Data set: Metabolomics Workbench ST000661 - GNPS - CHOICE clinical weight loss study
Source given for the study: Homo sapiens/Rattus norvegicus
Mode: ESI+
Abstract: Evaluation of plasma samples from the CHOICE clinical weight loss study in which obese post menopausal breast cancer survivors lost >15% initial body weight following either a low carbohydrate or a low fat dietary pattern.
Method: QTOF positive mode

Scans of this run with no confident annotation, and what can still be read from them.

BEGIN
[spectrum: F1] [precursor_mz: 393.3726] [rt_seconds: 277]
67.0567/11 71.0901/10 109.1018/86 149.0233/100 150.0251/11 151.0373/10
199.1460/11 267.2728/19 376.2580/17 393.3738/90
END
Ion formula probably C26H49O2+. This scan alone may not settle the call.

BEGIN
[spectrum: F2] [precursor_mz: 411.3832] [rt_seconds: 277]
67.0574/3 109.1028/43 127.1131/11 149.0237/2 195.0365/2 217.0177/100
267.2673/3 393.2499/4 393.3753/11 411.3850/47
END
Precursor loses H2O to 393.3753. By mass alone: 127.1131 C8H15O+.

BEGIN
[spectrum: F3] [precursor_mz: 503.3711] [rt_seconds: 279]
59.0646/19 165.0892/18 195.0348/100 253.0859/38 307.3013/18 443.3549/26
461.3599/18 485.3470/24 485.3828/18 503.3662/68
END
Ion formula probably C31H51O5+. This scan alone may not settle the call.

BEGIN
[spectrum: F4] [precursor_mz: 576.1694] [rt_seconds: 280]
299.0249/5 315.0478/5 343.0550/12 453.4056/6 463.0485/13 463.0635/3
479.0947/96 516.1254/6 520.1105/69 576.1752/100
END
Formula candidates: C25H31NNaO13+ (93% of fragment height). Precursor loses C4H8 to 520.1105.

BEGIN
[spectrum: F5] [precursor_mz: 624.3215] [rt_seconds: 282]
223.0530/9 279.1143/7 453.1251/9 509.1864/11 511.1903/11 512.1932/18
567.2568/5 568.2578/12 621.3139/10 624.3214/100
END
Formula candidates: C32H50NO9S+ (77% of fragment height). Precursor loses C4H8 to 568.2578.

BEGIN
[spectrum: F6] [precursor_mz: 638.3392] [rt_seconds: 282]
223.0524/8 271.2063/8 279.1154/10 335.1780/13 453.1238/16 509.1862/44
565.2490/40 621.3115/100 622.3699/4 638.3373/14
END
Ion formula probably C33H54NO7P2+. Estimated probability 0.59.
Annotated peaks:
- 638.3373: C33H54NO7P2+ precursor
- 621.3115: C33H51O7P2+ (NH3 lost)
- 565.2490: C29H43O7P2+ (C4H11N lost)
- 509.1862: C25H35O7P2+
- 453.1238: C21H27O7P2+
- 279.1154: C15H20O3P+
- 271.2063: C19H27O+
- 223.0524: C11H12O3P+
Structure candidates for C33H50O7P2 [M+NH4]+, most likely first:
- CC(C)(C)c1ccc(OP2OCC3(CO2)COP(=O)(Oc2ccc(C(C)(C)C)cc2C(C)(C)C)OC3)c(C(C)(C)C)c1, p=39%
- not listed, p=61%

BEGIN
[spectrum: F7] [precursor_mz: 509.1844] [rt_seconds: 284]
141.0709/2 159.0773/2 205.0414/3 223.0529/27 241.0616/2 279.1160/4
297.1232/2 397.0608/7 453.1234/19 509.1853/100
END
Reads as metal adduct ion. Estimated probability 0.66.

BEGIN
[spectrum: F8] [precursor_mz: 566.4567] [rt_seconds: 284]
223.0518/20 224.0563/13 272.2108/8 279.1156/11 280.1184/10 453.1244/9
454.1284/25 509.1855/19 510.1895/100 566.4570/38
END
Ion formula probably C30H65NO6P+.

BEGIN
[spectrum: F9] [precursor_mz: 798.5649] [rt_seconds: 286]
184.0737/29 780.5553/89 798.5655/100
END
Tentatively the lipid PC O-36:5;O2 (C44H80NO9P, [M+H]+). Estimated probability 0.53.
Annotated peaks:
- 798.5655: C44H81NO9P+ precursor
- 780.5553: C44H79NO8P+ (H2O lost)
- 184.0737: C5H15NO4P+

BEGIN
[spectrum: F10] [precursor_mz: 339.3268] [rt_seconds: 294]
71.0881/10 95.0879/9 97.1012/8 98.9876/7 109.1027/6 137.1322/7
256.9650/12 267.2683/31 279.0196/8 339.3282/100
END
Composition C22H43O2+; not identified further.

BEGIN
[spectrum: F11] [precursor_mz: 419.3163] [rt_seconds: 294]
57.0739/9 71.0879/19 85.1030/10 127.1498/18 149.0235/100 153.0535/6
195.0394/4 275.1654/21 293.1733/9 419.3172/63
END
C26H43O4+; most likely C26H42O4 as [M+H]+. No structure assigned. Likely class: Benzene and substituted derivatives. This scan alone may not settle the call. Estimated probability 0.72.
Annotated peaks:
- 419.3172: C26H43O4+ precursor
- 275.1654: C17H23O3+
- 149.0235: C8H5O3+
Structure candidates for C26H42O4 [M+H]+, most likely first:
- Diisononyl phthalate, CC(C)CCCCCCOC(=O)c1ccccc1C(=O)OCCCCCCC(C)C, p=27%
- Dinonyl phthalate, CCCCCCCCCOC(=O)c1ccccc1C(=O)OCCCCCCCCC, p=5%
- bis(2,6-dimethylheptan-2-yl) benzene-1,2-dicarboxylate, CC(C)CCCC(C)(C)OC(=O)c1ccccc1C(=O)OC(C)(C)CCCC(C)C, p=4%
- Octyl decyl phthalate, CCCCCCCCCCOC(=O)c1ccccc1C(=O)OCCCCCCCC, p=4%
- bis(2,6-dimethylheptan-2-yl) benzene-1,4-dicarboxylate, CC(C)CCCC(C)(C)OC(=O)c1ccc(C(=O)OC(C)(C)CCCC(C)C)cc1, p=3%
- not listed, p=57%

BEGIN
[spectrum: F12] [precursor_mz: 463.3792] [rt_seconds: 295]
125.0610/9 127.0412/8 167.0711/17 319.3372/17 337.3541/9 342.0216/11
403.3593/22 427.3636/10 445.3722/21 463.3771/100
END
C29H51O4+; most likely C29H50O4 as [M+H]+. No structure assigned. This scan alone may not settle the call. Estimated probability 0.81.
Annotated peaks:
- 463.3771: C29H51O4+ precursor
- 445.3722: C29H49O3+ (H2O lost)
- 403.3593: C27H47O2+ (C2H4O2 lost)
- 319.3372: C23H43+
- 167.0711: C9H11O3+
- 125.0610: C7H9O2+
Structure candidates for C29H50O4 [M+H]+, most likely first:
- CC1=C(C)C(=O)C2(CCC(C)(O)CCCC(C)CCCC(C)CCCC(C)C)OC2(C)C1=O, p=11%
- Alpha-Tocospiro A, CC(=O)C1(O)C(C)=C(C)C(=O)C12CCC(C)(CCCC(C)CCCC(C)CCCC(C)C)O2, p=10%
- CC1=C(CCC(C)(O)CCCC(C)CCCC(C)CCCC(C)C)C(=O)C2(C)OC2(C)C1=O, p=10%
- CC(=O)C12OC(C)(CCCC(C)CCCC(C)CCCC(C)C)CCC1(O)C(=O)C(C)=C2C, p=5%
- CC1=C2CCC(C)(CCCC(C)CCCC(C)CCCC(C)C)OC23OC3(C)C(C)(O)C1=O, p=3%
- not listed, p=61%

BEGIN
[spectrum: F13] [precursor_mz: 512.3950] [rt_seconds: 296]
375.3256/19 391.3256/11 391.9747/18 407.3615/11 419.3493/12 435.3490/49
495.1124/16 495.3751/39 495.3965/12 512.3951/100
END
Composition C29H54NO6+; not identified further. This scan alone may not settle the call.

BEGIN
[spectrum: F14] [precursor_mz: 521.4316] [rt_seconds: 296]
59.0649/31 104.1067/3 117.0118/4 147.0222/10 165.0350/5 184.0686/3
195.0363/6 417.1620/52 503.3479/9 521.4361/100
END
Ion formula probably C31H57N2O4+. This ion alone may not settle the call.

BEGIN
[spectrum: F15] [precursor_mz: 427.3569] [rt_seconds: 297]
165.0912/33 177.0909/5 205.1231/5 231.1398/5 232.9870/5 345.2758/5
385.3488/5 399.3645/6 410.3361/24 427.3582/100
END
Ion formula probably C29H47O2+. Likely class: Prenol lipids. Estimated probability 0.81.
Annotated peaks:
- 427.3582: C29H47O2+ precursor
- 399.3645: C28H47O+ (CO lost)
- 385.3488: C27H45O+ (C2H2O lost)
- 231.1398: C15H19O2+
- 205.1231: C13H17O2+
- 177.0909: C11H13O2+
- 165.0912: C10H13O2+
Structure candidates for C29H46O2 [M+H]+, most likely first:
- CC(C)=CCCC(C)=CCCC(C)CCCC1(C)CCc2c(C)c(O)c(C)c(C)c2O1, p=47%
- C=CC(C(C)CCC=C(C)CCCC(C)C)C1(C)CCc2c(C)c(O)c(C)c(C)c2O1, p=4%
- not listed, p=49%

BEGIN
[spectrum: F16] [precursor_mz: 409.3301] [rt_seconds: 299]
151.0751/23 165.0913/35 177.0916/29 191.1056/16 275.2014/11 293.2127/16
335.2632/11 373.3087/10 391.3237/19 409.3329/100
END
Ion formula probably C25H45O4+. This scan alone may not settle the call. Estimated probability 0.68.
Annotated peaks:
- 409.3329: C25H45O4+ precursor
- 391.3237: C25H43O3+ (H2O lost)
- 373.3087: C25H41O2+ (2 H2O lost)
- 293.2127: C18H29O3+
- 177.0916: C11H13O2+
- 165.0913: C10H13O2+
- 151.0751: C9H11O2+

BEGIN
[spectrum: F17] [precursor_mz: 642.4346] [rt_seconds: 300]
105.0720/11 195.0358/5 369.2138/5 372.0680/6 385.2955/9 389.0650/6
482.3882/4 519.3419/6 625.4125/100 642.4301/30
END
Ion formula probably C38H60NO7+. Estimated probability 0.51.
Annotated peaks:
- 625.4125: C38H57O7+ (NH3 lost)
- 482.3882: C28H52NO5+
- 385.2955: C22H41O5+
Structure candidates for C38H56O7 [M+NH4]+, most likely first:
- CCCCCCCCCCCCCCCC(=O)OCC(O)C1OC(c2ccc(C)cc2)OC2COC(c3ccc(C)cc3)OC21 (in silico), p=10%
- not listed, p=90%

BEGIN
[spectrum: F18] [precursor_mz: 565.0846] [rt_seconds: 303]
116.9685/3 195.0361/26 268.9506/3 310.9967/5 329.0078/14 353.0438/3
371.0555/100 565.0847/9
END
Formula candidates: C27H22N2O8PS+ (100% of fragment height).

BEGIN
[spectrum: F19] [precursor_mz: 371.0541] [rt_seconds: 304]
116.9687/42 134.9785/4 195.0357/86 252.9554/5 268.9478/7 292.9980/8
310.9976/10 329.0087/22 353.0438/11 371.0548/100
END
Reads as metal adduct ion. Estimated probability 0.78.

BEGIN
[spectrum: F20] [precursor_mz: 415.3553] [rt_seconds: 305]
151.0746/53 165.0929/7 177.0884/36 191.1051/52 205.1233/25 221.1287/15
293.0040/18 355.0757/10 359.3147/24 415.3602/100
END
Ion formula probably C28H47O2+. This scan alone may not settle the call.

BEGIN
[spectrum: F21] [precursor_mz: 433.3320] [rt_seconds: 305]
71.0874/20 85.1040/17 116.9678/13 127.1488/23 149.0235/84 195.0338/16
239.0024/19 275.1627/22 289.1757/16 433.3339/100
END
Composition C27H45O4+; not identified further. This scan alone may not settle the call.

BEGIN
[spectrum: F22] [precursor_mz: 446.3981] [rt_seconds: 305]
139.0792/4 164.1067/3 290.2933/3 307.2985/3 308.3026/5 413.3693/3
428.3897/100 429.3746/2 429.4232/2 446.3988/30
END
Ion formula probably C29H52NO2+. Estimated probability 0.73.
Annotated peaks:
- 446.3988: C29H52NO2+ precursor
- 428.3897: C29H50NO+ (H2O lost)
Structure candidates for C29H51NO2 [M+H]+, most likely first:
- Cc1c(C)c2c(c(C)c1NO)CCC(C)(CCCC(C)CCCC(C)CCCC(C)C)O2, p=10%
- Cc1c(N)c(C)c2c(c1CO)OC(C)(CCCC(C)CCCC(C)CCCC(C)C)CC2 (in silico), p=4%
- not listed, p=86%

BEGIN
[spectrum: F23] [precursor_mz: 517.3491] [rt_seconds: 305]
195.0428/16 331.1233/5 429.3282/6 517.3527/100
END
C29H50NaO6+; most likely C29H50O6 as [M+Na]+. No structure assigned. This ion alone may not settle the call. Estimated probability 0.70.

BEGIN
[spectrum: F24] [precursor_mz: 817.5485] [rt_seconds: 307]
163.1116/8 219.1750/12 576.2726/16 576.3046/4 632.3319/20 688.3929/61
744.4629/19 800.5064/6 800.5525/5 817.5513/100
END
Ion formula probably C48H73N4O7+. This scan alone may not settle the call. Estimated probability 0.71.
Annotated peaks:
- 817.5513: C48H73N4O7+ precursor
- 744.4629: C44H62N3O7+ (C4H11N lost)
- 632.3319: C36H46N3O7+
- 576.3046: C33H42N3O6+
- 576.2726: C32H38N3O7+
- 219.1750: C15H23O+
- 163.1116: C11H15O+

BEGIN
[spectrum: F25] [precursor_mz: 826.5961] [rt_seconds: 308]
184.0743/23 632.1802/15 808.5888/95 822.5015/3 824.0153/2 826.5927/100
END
C46H85NO9P+; most likely C46H84NO9P as [M+H]+. No structure assigned. Estimated probability 0.74.
Annotated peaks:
- 826.5927: C46H85NO9P+ precursor
- 808.5888: C46H83NO8P+ (H2O lost)
- 184.0743: C5H15NO4P+

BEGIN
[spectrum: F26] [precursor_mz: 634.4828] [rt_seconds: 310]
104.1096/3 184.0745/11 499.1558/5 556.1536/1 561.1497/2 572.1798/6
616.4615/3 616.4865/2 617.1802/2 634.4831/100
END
Composition C34H69NO7P+; not identified further. This scan alone may not settle the call.

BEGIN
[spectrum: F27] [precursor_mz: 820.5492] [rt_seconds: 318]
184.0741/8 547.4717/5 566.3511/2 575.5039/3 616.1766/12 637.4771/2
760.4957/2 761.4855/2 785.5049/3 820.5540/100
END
Ion formula probably C46H79NO9P+. Likely class: Glycerophospholipids. Estimated probability 0.73.
Annotated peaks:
- 820.5540: C46H79NO9P+ precursor
- 760.4957: C43H71NO8P+ (C3H8O lost)
- 637.4771: C41H66O3P+
- 575.5039: C37H67O4+
- 566.3511: C27H53NO9P+
- 547.4717: C35H63O4+
- 184.0741: C5H15NO4P+

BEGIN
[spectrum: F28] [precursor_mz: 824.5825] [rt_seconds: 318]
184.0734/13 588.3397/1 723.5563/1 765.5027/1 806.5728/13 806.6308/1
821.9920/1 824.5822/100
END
Probably PC 38:5;O, C46H82NO9P, as [M+H]+. Estimated probability 0.86.
Annotated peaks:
- 824.5822: C46H83NO9P+ precursor
- 806.5728: C46H81NO8P+ (H2O lost)
- 184.0734: C5H15NO4P+

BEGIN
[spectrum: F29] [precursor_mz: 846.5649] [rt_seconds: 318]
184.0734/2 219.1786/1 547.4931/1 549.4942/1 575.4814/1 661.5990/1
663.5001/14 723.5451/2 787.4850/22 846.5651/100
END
Composition C46H82NNaO9P+; not identified further.

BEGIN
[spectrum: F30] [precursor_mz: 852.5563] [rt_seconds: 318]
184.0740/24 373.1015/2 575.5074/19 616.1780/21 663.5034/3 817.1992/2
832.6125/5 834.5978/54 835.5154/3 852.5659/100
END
Composition C43H83NO13P+; not identified further. This scan alone may not settle the call.

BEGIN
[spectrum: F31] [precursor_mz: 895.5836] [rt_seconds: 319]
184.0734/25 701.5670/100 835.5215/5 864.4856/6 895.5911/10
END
Probably PC 40:8;O3, C48H80NO11P, as [M+NH4]+. Estimated probability 0.77.
Annotated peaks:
- 895.5911: C48H84N2O11P+ precursor
- 835.5215: C45H76N2O10P+ (C3H8O lost)
- 184.0734: C5H15NO4P+

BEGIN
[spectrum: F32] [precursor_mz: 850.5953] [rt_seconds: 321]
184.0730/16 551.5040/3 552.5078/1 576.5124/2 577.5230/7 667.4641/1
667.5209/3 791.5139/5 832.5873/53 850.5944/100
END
Probably PC 40:6;O, C48H84NO9P, as [M+H]+. Estimated probability 0.84.
Annotated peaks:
- 850.5944: C48H85NO9P+ precursor
- 832.5873: C48H83NO8P+ (H2O lost)
- 577.5230: C37H69O4+
- 551.5040: C35H67O4+
- 184.0730: C5H15NO4P+

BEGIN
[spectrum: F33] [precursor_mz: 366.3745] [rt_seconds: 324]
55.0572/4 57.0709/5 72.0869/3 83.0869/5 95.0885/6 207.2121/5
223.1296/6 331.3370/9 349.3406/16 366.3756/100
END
Ion formula probably C24H48NO+. This scan alone may not settle the call.

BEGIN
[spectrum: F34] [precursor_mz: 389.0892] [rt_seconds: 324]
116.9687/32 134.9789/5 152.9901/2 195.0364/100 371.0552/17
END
[M+H]+ of C18H14F2N4O2S; best candidate, uncertain: CCOc1ccc2nc(NC(=O)c3ccc4nc(C(F)F)[nH]c4c3)sc2c1. This scan alone may not settle the call. Estimated probability 0.68.
Annotated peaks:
- 371.0552: C18H11F2N3O2S+•
- 116.9687: C3FNOS+•
Structure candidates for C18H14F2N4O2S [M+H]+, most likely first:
- CCOc1ccc2nc(NC(=O)c3ccc4nc(C(F)F)[nH]c4c3)sc2c1, p=68%
- not listed, p=32%
